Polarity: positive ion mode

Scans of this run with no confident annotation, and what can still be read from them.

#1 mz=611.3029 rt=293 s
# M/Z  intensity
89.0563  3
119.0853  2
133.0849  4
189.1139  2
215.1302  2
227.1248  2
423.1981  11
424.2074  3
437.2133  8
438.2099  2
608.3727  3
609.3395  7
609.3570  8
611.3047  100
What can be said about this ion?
Composition C29H48NaO12+; not identified further. This scan alone may not settle the call.

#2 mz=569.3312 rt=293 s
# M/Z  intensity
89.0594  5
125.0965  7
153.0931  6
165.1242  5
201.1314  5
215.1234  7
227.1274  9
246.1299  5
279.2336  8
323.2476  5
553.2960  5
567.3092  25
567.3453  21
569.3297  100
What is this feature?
Best ion formula, uncertain: C30H49O10+. This scan alone may not settle the call.

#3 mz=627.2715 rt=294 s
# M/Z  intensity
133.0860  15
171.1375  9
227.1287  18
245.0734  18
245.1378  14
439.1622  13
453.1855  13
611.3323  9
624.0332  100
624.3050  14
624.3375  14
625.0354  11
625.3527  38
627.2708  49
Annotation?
Best ion formula, uncertain: C36H39N2O8+. Another ion of the same compound would help confirm this.

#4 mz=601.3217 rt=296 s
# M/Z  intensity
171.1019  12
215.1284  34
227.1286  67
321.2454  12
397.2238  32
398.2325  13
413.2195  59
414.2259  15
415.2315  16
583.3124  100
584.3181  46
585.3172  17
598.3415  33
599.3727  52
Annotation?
Composition C30H49O12+; not identified further. This scan alone may not settle the call. Confidence 0.91.
Peak formulas, by exact mass: 583.3124 C30H47O11+ loss of H2O | 415.2315 C21H35O8+ | 397.2238 C21H33O7+ | 227.1286 C12H19O4+ | 215.1284 C11H19O4+ | 171.1019 C9H15O3+

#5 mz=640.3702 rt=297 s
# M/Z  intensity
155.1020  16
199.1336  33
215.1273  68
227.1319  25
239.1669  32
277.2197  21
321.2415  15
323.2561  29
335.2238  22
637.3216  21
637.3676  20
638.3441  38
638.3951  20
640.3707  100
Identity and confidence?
Best ion formula, uncertain: C33H54NO11+. The call may need more than this one scan.

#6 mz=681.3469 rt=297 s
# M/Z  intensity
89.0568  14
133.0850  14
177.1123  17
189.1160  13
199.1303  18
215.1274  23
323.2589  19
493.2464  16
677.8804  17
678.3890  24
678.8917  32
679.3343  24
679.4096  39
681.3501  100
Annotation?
No annotation.

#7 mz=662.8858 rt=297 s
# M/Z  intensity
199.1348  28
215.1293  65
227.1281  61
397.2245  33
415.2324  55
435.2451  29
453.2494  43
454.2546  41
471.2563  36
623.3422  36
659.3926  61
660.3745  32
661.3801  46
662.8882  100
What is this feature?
No confident match or formula.

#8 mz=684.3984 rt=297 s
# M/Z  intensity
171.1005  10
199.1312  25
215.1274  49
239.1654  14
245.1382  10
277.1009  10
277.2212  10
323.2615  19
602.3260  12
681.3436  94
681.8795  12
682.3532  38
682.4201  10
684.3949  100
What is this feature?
No confident match or formula.

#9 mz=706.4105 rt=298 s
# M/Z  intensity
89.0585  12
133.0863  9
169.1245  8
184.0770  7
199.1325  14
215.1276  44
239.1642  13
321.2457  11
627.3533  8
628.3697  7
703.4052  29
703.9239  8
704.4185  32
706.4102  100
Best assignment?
Unassigned.

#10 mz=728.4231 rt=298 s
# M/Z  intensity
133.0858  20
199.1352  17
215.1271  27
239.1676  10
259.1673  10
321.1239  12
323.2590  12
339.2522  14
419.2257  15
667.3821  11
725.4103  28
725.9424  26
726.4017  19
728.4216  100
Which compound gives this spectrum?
No annotation.

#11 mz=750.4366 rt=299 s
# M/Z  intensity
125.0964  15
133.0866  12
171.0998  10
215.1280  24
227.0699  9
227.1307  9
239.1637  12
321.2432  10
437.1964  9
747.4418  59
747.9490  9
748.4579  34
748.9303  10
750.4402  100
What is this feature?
Small ions: 125.0964 C8H13O+.

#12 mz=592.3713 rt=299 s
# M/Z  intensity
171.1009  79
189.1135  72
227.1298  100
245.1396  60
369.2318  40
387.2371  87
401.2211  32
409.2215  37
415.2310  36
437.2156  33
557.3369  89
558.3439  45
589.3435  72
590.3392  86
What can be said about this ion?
Composition C29H54NO11+; not identified further.

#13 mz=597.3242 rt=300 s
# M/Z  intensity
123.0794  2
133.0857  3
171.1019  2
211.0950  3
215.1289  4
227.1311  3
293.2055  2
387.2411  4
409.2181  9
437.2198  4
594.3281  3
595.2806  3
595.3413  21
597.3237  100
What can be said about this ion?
Composition C29H50NaO11+; not identified further. This scan alone may not settle the call.

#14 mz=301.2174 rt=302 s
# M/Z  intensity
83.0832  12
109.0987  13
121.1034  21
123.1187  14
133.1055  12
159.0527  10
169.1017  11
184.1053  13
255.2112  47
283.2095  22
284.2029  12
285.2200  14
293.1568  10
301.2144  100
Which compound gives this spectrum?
Neutral losses: CH2O2 to 255.2112. Small ions: 169.1017 C13H13+.

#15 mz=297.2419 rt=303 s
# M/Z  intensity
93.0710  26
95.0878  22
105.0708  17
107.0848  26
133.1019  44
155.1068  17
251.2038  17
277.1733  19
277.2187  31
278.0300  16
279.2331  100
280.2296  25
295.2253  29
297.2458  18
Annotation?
Best ion formula, uncertain: C18H33O3+.

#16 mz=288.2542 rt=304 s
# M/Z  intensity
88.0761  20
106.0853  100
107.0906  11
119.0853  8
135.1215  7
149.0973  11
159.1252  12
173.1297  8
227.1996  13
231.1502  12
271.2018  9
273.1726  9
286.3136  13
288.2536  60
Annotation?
Best ion formula, uncertain: C16H34NO3+.

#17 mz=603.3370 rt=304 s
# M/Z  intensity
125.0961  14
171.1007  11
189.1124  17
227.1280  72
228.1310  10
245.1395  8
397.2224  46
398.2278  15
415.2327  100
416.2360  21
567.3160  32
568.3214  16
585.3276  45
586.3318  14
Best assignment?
Best ion formula, uncertain: C30H51O12+.
Peak formulas, by exact mass: 585.3276 C30H49O11+ loss of H2O | 567.3160 C30H47O10+ loss of 2 H2O | 415.2327 C21H35O8+ | 397.2224 C21H33O7+ | 245.1395 C12H21O5+ | 227.1280 C12H19O4+ | 189.1124 C9H17O4+ | 171.1007 C9H15O3+ | 125.0961 C8H13O+

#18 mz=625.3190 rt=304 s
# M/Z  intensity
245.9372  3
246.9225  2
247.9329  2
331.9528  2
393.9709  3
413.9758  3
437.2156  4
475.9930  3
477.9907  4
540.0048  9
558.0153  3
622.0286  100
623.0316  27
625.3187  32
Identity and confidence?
Best ion formula, uncertain: C30H50NaO12+. Another ion of the same compound would help confirm this. Some main peaks are unassigned, so the spectrum may be mixed.

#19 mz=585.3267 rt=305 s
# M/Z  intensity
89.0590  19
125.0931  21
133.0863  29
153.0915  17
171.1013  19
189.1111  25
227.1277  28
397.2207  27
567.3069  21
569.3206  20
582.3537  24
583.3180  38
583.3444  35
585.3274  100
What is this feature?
Best ion formula, uncertain: C30H49O11+. Another ion of the same compound would help confirm this.

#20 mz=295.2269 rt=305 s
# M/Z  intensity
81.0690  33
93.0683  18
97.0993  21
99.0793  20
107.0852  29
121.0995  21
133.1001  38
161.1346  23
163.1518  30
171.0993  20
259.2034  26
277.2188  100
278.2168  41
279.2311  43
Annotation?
Small ions: 107.0852 C8H11+.

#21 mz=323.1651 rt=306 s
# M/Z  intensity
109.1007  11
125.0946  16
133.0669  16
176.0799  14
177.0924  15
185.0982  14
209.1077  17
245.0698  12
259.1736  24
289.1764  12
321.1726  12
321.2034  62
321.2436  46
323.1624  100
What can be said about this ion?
Best ion formula, uncertain: C21H23O3+. This scan alone may not settle the call. Some main peaks are unassigned, so the spectrum may be mixed.

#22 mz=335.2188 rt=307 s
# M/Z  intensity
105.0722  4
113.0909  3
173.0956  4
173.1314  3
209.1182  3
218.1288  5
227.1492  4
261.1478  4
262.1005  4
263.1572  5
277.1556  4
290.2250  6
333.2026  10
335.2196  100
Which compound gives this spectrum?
Best ion formula, uncertain: C18H32NaO4+. This scan alone may not settle the call.

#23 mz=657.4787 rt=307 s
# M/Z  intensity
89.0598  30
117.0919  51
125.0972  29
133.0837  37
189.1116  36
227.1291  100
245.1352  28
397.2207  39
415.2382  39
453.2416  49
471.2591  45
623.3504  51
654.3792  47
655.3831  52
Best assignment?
Best ion formula, uncertain: C33H69O12+. This scan alone may not settle the call.

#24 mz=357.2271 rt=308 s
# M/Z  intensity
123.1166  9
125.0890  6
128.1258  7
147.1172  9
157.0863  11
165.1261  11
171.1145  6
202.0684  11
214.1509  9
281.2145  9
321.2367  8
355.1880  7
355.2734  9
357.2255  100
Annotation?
Best ion formula, uncertain: C19H33O6+. This scan alone may not settle the call.

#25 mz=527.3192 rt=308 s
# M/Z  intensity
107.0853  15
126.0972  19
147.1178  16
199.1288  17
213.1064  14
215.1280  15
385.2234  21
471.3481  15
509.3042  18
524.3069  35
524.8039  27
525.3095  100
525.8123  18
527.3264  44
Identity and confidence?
Small ions: 107.0853 C8H11+.

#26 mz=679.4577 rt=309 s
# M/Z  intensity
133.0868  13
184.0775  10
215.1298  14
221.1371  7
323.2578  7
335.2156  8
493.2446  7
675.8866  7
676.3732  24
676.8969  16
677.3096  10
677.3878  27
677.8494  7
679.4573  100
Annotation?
Best ion formula, uncertain: C33H68NaO12+. Another ion of the same compound would help confirm this.

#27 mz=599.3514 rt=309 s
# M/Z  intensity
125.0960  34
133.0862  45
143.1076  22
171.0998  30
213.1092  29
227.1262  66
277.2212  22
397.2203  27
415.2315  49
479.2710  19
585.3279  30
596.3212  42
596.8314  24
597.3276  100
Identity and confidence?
Small ions: 125.0960 C8H13O+.

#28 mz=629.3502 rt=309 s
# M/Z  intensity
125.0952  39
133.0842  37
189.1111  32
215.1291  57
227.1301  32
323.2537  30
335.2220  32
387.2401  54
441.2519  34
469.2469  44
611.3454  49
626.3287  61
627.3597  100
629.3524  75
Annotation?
Not annotated.

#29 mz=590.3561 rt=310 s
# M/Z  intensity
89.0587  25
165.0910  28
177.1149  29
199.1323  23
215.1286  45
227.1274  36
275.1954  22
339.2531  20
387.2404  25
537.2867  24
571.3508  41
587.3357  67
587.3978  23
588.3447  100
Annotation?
Unassigned.
